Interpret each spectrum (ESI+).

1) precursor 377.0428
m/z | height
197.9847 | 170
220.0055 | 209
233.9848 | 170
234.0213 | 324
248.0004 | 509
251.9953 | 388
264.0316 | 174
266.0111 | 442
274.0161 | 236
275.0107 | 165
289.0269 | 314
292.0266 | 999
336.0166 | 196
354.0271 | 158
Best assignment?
Formula candidates: C16H13N2O7S+ (score 0.13, explains 96%). Neutral losses: C5H7NO3 to 248.0004. Retention time: 164 s.

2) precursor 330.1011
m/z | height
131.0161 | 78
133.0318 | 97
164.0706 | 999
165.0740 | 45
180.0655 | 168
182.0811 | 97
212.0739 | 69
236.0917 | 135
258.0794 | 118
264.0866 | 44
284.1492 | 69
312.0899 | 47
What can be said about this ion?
Ion C14H20NO6S+, likely [M+H]+ of C14H19NO6S; structure open. (p = 0.86). Retention time: 174 s.
Peak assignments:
  m/z 131.0161 C5H7O2S+ loss of C9H13NO4
  m/z 133.0318 C5H9O2S+ loss of C9H11NO4
  m/z 164.0706 C9H10NO2+ loss of C5H10O4S
  m/z 180.0655 C9H10NO3+ loss of C5H10O3S
  m/z 182.0811 C9H12NO3+ loss of C5H8O3S
  m/z 212.0739 C10H14NO2S+ loss of C4H6O4
  m/z 236.0917 C12H14NO4+ loss of C2H6O2S
  m/z 258.0794 C11H16NO4S+ loss of C3H4O2
  m/z 264.0866 C13H14NO5+ loss of CH6OS
  m/z 312.0899 C14H18NO5S+ loss of H2O

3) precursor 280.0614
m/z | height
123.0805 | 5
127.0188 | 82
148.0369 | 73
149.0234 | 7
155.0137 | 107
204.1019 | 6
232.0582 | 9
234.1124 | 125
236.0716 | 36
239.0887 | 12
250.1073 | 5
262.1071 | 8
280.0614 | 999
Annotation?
Ion C11H15NNaO4S+, likely [M+Na]+ of C11H15NO4S; structure open. (p = 0.99). Retention time: 207 s.
Peak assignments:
  m/z 123.0805 C8H11O+ loss of C3H4NNaO3S
  m/z 148.0369 C6H7NNaO2+ loss of C5H8O2S
  m/z 149.0234 C8H5O3+ loss of C3H10NNaOS
  m/z 155.0137 C5H8NaO2S+ loss of C6H7NO2
  m/z 232.0582 C10H11NNaO4+ loss of CH4S
  m/z 236.0716 C10H15NNaO2S+ loss of CO2
  m/z 280.0614 precursor

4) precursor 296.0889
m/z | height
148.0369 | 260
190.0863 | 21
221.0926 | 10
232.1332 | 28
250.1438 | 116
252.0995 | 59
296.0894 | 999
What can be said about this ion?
Ion C15H15NNaO4+, likely [M+Na]+ of C15H15NO4; structure open. (p = 0.87). Retention time: 257 s.
Peak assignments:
  m/z 148.0369 C6H7NNaO2+ loss of C9H8O2
  m/z 190.0863 C11H12NO2+ loss of C4H3NaO2
  m/z 221.0926 C14H14NaO+ loss of CHNO3
  m/z 252.0995 C14H15NNaO2+ loss of CO2
  m/z 296.0894 precursor

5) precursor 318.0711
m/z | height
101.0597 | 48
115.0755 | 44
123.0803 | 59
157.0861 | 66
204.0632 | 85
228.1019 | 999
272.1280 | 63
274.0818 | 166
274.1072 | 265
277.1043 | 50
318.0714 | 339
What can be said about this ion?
Neutral losses: CO2 to 274.0818. Retention time: 257 s.

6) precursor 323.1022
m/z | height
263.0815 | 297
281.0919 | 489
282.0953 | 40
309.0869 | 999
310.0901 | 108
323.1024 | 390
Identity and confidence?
Tentatively COC(=O)c1cc2c([nH]c3ccccc32)c(-c2ccc(CO)o2)n1 (C18H14N2O4, [M+H]+). (p = 0.63). Retention time: 316 s.
Chance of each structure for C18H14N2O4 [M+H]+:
  COC(=O)c1cc2c([nH]c3ccccc32)c(-c2ccc(CO)o2)n1 (63%)
  other (37%)
Peak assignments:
  m/z 263.0815 C16H11N2O2+ loss of C2H4O2
  m/z 281.0919 C16H13N2O3+ loss of C2H2O
  m/z 309.0869 C17H13N2O4+ loss of CH2
  m/z 323.1024 precursor

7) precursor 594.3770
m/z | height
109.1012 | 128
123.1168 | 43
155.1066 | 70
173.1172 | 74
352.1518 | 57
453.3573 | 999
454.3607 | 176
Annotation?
Best ion formula, uncertain: C29H57NO9P+. (p = 0.51). Retention time: 457 s.
Peak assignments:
  m/z 109.1012 C8H13+
  m/z 123.1168 C9H15+
  m/z 155.1066 C9H15O2+
  m/z 173.1172 C9H17O3+
  m/z 352.1518 C14H27NO7P+
  m/z 453.3573 C27H49O5+ loss of C2H8NO4P

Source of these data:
Source: Streptomyces sp.
Instrument: Q Exactive
Study design: Culture extracts of about 100 Streptomyces strains grown on ISP-2 agar medium were profiled by untargeted LC-MS/MS to expand public MS/MS data on actinomycete natural products. The design is a survey of many strains, with no treatment comparison.
Time: 14 days
Method: C18 reversed phase, positive mode DDA, Q Exactive
Extract: methanol
Material: culture extract
Medium: ISP-2 agar
Data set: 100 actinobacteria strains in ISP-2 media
